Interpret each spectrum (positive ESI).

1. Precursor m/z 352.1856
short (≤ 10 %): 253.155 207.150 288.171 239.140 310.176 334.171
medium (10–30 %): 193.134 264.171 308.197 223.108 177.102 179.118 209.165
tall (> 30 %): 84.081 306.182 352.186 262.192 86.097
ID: Ranked ion formulas (unconfirmed): C17H26N3O5+, score 0.38. Neutral losses: CO2 to 308.197, CH2O2 to 306.182. By mass alone: 86.097 C5H12N+, 84.081 C5H10N+. Often a marker: 86.097 (leucine or isoleucine immonium), 84.081 (lysine or pipecolate immonium); isomers are possible. Observed at 3.8 min.

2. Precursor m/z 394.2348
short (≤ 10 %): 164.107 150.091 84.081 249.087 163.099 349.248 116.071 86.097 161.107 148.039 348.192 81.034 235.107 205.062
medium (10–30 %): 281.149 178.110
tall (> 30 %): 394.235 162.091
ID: Best ion formula, uncertain: C20H32N3O5+. Estimated probability 0.74. Observed at 3.7 min.
Assigned peaks: m/z 394.235 C20H32N3O5+ (precursor) | m/z 348.192 C18H26N3O4+ loss of C2H6O | m/z 281.149 C14H21N2O4+ | m/z 249.087 C12H13N2O4+ | m/z 205.062 C10H9N2O3+ | m/z 178.110 C10H14N2O+• | m/z 164.107 C10H14NO+ | m/z 162.091 C10H12NO+ | m/z 161.107 C10H13N2+ | m/z 150.091 C9H12NO+ | m/z 148.039 C8H6NO2+ | m/z 116.071 C5H10NO2+ | m/z 86.097 C5H12N+ | m/z 84.081 C5H10N+ | m/z 81.034 C5H5O+

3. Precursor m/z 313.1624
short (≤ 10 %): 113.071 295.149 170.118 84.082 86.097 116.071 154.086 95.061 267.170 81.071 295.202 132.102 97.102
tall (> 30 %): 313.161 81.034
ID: Best ion formula, uncertain: C14H26NaO6+. The call may need more than this one scan. Estimated probability 0.63. Observed at 3.6 min.
Assigned peaks: m/z 313.161 C14H26NaO6+ (precursor) | m/z 81.034 C5H5O+

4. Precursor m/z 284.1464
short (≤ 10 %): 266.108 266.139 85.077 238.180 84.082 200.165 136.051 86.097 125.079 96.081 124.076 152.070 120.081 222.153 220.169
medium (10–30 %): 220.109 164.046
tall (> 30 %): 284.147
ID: Best ion formula, uncertain: C12H23NNaO5+. This ion alone may not settle the call. Estimated probability 0.65. Observed at 3.7 min.
Assigned peaks: m/z 284.147 C12H23NNaO5+ (precursor) | m/z 200.165 C11H22NO2+ loss of CHNaO3 | m/z 152.070 C8H10NO2+ | m/z 124.076 C7H10NO+ | m/z 120.081 C8H10N+ | m/z 96.081 C6H10N+ | m/z 86.097 C5H12N+ | m/z 84.082 C5H10N+

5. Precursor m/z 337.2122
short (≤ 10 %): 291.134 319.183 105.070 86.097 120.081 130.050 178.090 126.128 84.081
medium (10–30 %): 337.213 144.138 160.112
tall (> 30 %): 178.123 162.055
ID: C18H29N2O4+; most likely C18H28N2O4 as [M+H]+. No structure assigned. Estimated probability 0.80. Observed at 3.7 min.
Assigned peaks: m/z 337.213 C18H29N2O4+ (precursor) | m/z 178.123 C11H16NO+ | m/z 162.055 C9H8NO2+ | m/z 160.112 C11H14N+ | m/z 144.138 C8H18NO+

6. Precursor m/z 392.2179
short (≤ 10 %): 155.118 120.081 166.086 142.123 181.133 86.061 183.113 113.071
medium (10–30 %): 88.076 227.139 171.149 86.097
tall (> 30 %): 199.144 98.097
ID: Best ion formula, uncertain: C20H30N3O5+. Estimated probability 0.62. Observed at 3.8 min.
Assigned peaks: m/z 227.139 C11H19N2O3+ | m/z 199.144 C10H19N2O2+ | m/z 171.149 C9H19N2O+ | m/z 166.086 C9H12NO2+ | m/z 155.118 C8H15N2O+ | m/z 142.123 C8H16NO+ | m/z 120.081 C8H10N+ | m/z 98.097 C6H12N+ | m/z 88.076 C4H10NO+ | m/z 86.097 C5H12N+

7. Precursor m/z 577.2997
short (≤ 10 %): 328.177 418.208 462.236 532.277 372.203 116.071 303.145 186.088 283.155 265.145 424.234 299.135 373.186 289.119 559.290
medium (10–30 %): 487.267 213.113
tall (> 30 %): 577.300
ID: Neutral losses: H2O to 559.290, CH3NO to 532.277. By mass alone: 116.071 C5H10NO2+. Observed at 3.9 min.

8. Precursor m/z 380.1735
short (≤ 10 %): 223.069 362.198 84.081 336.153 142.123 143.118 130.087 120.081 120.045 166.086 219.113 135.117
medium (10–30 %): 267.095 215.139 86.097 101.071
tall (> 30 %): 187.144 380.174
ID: By mass alone: 142.123 C8H16NO+, 101.071 C4H9N2O+, 86.097 C5H12N+, 84.081 C5H10N+. Often a marker: 86.097 (leucine or isoleucine immonium); isomers are possible. Observed at 3.9 min.

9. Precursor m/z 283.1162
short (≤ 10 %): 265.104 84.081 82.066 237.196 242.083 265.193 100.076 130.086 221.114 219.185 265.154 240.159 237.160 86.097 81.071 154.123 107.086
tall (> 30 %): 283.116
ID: By mass alone: 107.086 C8H11+, 100.076 C5H10NO+, 86.097 C5H12N+, 84.081 C5H10N+, 82.066 C5H8N+, 81.071 C6H9+. Often a marker: 84.081 (lysine or pipecolate immonium); isomers are possible. Observed at 3.7 min.

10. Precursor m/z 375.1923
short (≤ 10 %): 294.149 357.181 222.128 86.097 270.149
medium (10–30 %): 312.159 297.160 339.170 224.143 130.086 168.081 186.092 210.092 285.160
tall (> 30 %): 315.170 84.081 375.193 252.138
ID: C20H27N2O5+; most likely C20H26N2O5 as [M+H]+. No structure assigned. Estimated probability 0.89. Observed at 3.8 min.
Assigned peaks: m/z 375.193 C20H27N2O5+ (precursor) | m/z 357.181 C20H25N2O4+ loss of H2O | m/z 339.170 C20H23N2O3+ loss of 2 H2O | m/z 315.170 C18H23N2O3+ loss of C2H4O2 | m/z 312.159 C19H22NO3+ loss of CH5NO2 | m/z 297.160 C18H21N2O2+ loss of C2H6O3 | m/z 294.149 C19H20NO2+ loss of CH7NO3 | m/z 285.160 C17H21N2O2+ loss of C3H6O3 | m/z 270.149 C17H20NO2+ | m/z 252.138 C17H18NO+ | m/z 224.143 C16H18N+ | m/z 222.128 C16H16N+ | m/z 210.092 C14H12NO+ | m/z 186.092 C12H12NO+ | m/z 168.081 C12H10N+ | m/z 130.086 C6H12NO2+ | m/z 86.097 C5H12N+ | m/z 84.081 C5H10N+

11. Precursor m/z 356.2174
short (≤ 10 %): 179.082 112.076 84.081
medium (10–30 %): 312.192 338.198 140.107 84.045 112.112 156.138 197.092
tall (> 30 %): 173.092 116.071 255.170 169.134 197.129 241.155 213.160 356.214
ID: Best ion formula, uncertain: C17H30N3O5+. Estimated probability 0.54. Observed at 3.7 min.
Assigned peaks: m/z 312.192 C15H26N3O4+ loss of C2H4O | m/z 255.170 C13H23N2O3+ | m/z 241.155 C12H21N2O3+ | m/z 213.160 C11H21N2O2+ | m/z 197.129 C10H17N2O2+ | m/z 197.092 C9H13N2O3+ | m/z 179.082 C9H11N2O2+ | m/z 173.092 C7H13N2O3+ | m/z 169.134 C9H17N2O+ | m/z 156.138 C9H18NO+ | m/z 140.107 C8H14NO+ | m/z 116.071 C5H10NO2+ | m/z 112.112 C7H14N+ | m/z 112.076 C6H10NO+ | m/z 84.081 C5H10N+ | m/z 84.045 C4H6NO+

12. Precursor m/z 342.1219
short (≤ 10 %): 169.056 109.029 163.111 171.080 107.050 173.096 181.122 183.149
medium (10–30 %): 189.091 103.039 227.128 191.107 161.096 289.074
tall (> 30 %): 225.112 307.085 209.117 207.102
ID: Best ion formula, uncertain: C12H24NO8S+. Observed at 3.8 min.

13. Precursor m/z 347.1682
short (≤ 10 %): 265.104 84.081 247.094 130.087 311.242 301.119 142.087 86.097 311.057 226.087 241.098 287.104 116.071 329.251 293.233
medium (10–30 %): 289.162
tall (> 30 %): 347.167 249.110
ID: By mass alone: 130.087 C6H12NO2+, 84.081 C5H10N+. Observed at 3.7 min.

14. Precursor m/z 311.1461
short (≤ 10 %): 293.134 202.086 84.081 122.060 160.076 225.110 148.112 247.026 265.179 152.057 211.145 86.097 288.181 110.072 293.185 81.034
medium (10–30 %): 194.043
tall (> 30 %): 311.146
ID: By mass alone: 86.097 C5H12N+, 84.081 C5H10N+, 81.034 C5H5O+. Often a marker: 86.097 (leucine or isoleucine immonium), 84.081 (lysine or pipecolate immonium); isomers are possible. Observed at 3.8 min.

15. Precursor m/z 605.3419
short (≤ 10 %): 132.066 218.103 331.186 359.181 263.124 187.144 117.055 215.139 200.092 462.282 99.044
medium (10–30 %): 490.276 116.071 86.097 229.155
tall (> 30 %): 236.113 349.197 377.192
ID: Best ion formula, uncertain: C27H49N4O11+. This scan alone may not settle the call. Estimated probability 0.66. Observed at 3.9 min.
Assigned peaks: m/z 490.276 C22H40N3O9+ | m/z 377.192 C16H29N2O8+ | m/z 359.181 C16H27N2O7+ | m/z 349.197 C15H29N2O7+ | m/z 331.186 C15H27N2O6+ | m/z 263.124 C10H19N2O6+ | m/z 236.113 C9H18NO6+ | m/z 229.155 C11H21N2O3+ | m/z 218.103 C9H16NO5+ | m/z 187.144 C9H19N2O2+ | m/z 132.066 C5H10NO3+ | m/z 116.071 C5H10NO2+ | m/z 86.097 C5H12N+

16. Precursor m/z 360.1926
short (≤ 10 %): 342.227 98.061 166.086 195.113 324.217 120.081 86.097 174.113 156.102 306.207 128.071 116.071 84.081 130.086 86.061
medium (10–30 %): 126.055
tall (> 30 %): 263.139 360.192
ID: Tentatively Pro-Pro-Phe, O=C(O)C(Cc1ccccc1)NC(=O)C1CCCN1C(=O)C1CCCN1 or a related isomer (C19H25N3O4, [M+H]+). Estimated probability 0.53. Observed at 3.8 min.
Assigned peaks: m/z 360.192 C19H26N3O4+ (precursor) | m/z 263.139 C14H19N2O3+ loss of C5H7NO | m/z 195.113 C10H15N2O2+ | m/z 166.086 C9H12NO2+ | m/z 126.055 C6H8NO2+ | m/z 120.081 C8H10N+ | m/z 98.061 C5H8NO+
Structure candidates for C19H25N3O4 [M+H]+, most likely first: Pro-Pro-Phe, O=C(O)C(Cc1ccccc1)NC(=O)C1CCCN1C(=O)C1CCCN1 (0.53) | Pro-Phe-Pro, O=C(NC(Cc1ccccc1)C(=O)N1CCCC1C(=O)O)C1CCCN1 (0.09) | not listed (0.38)

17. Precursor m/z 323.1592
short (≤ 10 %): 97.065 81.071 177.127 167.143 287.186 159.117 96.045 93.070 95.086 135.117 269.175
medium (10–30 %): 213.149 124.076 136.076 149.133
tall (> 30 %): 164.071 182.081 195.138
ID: Best ion formula, uncertain: C16H23N2O5+. This scan alone may not settle the call. Estimated probability 0.55. Observed at 3.9 min.
Assigned peaks: m/z 213.149 C12H21O3+ | m/z 195.138 C12H19O2+ | m/z 182.081 C9H12NO3+ | m/z 177.127 C12H17O+ | m/z 167.143 C11H19O+ | m/z 164.071 C9H10NO2+ | m/z 159.117 C12H15+ | m/z 149.133 C11H17+ | m/z 136.076 C8H10NO+ | m/z 135.117 C10H15+ | m/z 124.076 C7H10NO+ | m/z 97.065 C6H9O+ | m/z 96.045 C5H6NO+ | m/z 95.086 C7H11+ | m/z 93.070 C7H9+ | m/z 81.071 C6H9+

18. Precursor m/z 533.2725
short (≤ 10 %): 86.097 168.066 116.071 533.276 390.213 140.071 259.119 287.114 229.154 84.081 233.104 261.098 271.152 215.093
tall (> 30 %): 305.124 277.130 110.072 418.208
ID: By mass alone: 140.071 C7H10NO2+, 116.071 C5H10NO2+, 86.097 C5H12N+. Observed at 3.9 min.

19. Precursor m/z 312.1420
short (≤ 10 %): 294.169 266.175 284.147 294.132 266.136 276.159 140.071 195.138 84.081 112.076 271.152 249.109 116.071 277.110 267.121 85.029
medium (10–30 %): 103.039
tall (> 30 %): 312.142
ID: Best ion formula, uncertain: C13H23NNaO6+. This ion alone may not settle the call. Estimated probability 0.69. Observed at 3.9 min.
Assigned peaks: m/z 312.142 C13H23NNaO6+ (precursor) | m/z 294.132 C13H21NNaO5+ loss of H2O | m/z 284.147 C12H23NNaO5+ loss of CO | m/z 267.121 C12H20NaO5+ loss of CH3NO | m/z 266.136 C12H21NNaO4+ loss of CH2O2 | m/z 249.109 C12H18NaO4+ loss of CH5NO2 | m/z 195.138 C12H19O2+ | m/z 140.071 C7H10NO2+ | m/z 116.071 C5H10NO2+ | m/z 112.076 C6H10NO+ | m/z 103.039 C4H7O3+ | m/z 85.029 C4H5O2+ | m/z 84.081 C5H10N+

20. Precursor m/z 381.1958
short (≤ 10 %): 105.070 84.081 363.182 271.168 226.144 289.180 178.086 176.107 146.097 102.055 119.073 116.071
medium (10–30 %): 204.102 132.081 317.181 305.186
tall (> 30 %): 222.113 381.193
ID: Ranked ion formulas (unconfirmed): C18H29N4O3S+, score 0.19. Neutral losses: CH2O2 + H2O to 317.181. By mass alone: 146.097 C10H12N+, 132.081 C9H10N+, 116.071 C5H10NO2+, 105.070 C8H9+, 102.055 C4H8NO2+, 84.081 C5H10N+. Observed at 3.7 min.

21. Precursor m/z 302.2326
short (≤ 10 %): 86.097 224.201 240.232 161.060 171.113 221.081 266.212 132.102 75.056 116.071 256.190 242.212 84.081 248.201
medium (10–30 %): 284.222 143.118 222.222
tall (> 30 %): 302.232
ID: C16H32NO4+; most likely C16H31NO4 as [M+H]+. No structure assigned. This scan alone may not settle the call. Estimated probability 0.77. Observed at 3.7 min.
Assigned peaks: m/z 302.232 C16H32NO4+ (precursor) | m/z 284.222 C16H30NO3+ loss of H2O | m/z 266.212 C16H28NO2+ loss of 2 H2O | m/z 256.190 C14H26NO3+ loss of C2H6O | m/z 248.201 C16H26NO+ loss of 3 H2O | m/z 242.212 C14H28NO2+ loss of C2H4O2 | m/z 240.232 C15H30NO+ loss of CH2O3 | m/z 224.201 C14H26NO+ loss of C2H6O3 | m/z 222.222 C15H28N+ loss of CH4O4 | m/z 132.102 C6H14NO2+ | m/z 116.071 C5H10NO2+ | m/z 86.097 C5H12N+ | m/z 84.081 C5H10N+

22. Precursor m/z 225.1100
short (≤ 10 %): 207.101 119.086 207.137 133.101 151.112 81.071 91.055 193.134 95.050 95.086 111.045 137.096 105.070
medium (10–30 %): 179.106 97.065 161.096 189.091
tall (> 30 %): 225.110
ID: Neutral losses: H2O to 207.101. By mass alone: 97.065 C6H9O+, 95.086 C7H11+, 81.071 C6H9+. Observed at 3.7 min.

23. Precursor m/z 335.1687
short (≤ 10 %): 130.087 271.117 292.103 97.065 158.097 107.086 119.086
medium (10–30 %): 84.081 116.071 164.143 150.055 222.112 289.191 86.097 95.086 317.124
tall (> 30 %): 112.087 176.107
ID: By mass alone: 130.087 C6H12NO2+, 119.086 C9H11+, 116.071 C5H10NO2+, 107.086 C8H11+, 97.065 C6H9O+, 95.086 C7H11+, 86.097 C5H12N+, 84.081 C5H10N+. Often a marker: 84.081 (lysine or pipecolate immonium); isomers are possible. Observed at 3.9 min.

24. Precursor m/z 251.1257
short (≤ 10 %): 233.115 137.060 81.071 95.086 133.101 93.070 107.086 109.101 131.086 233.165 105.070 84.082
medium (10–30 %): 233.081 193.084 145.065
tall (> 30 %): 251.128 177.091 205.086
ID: Neutral losses: H2O to 233.115. By mass alone: 109.101 C8H13+, 107.086 C8H11+, 95.086 C7H11+, 93.070 C7H9+, 84.082 C5H10N+, 81.071 C6H9+. Observed at 3.8 min.

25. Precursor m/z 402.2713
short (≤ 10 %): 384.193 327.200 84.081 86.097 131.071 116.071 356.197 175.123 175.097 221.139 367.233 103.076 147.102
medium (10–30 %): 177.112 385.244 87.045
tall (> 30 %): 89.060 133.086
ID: C17H40NO9+; most likely C17H36O9 as [M+NH4]+. No structure assigned. Likely class: Organooxygen compounds. This scan alone may not settle the call. Estimated probability 0.83. Observed at 3.7 min.
Assigned peaks: m/z 385.244 C17H37O9+ loss of NH3 | m/z 327.200 C14H31O8+ loss of C3H9NO | m/z 177.112 C8H17O4+ | m/z 133.086 C6H13O3+ | m/z 131.071 C6H11O3+ | m/z 89.060 C4H9O2+ | m/z 87.045 C4H7O2+
Structure candidates for C17H36O9 [M+NH4]+, most likely first: COCCOCCOCCOCCOCCOCCOCCOCCO (0.19) | OCCOCCOCCOCCCOCCOCCOCCOCCO (in silico) (0.05) | not listed (0.76)

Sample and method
Organism: Mus musculus
Acquired on: Q Exactive
Study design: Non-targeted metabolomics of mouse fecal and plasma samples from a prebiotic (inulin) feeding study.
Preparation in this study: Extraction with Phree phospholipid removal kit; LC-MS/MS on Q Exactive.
Extract: Phree phospholipid removal kit
Treatment: inulin prebiotic
Material: feces
Dataset: Plasma and Fecal Samples
Accession: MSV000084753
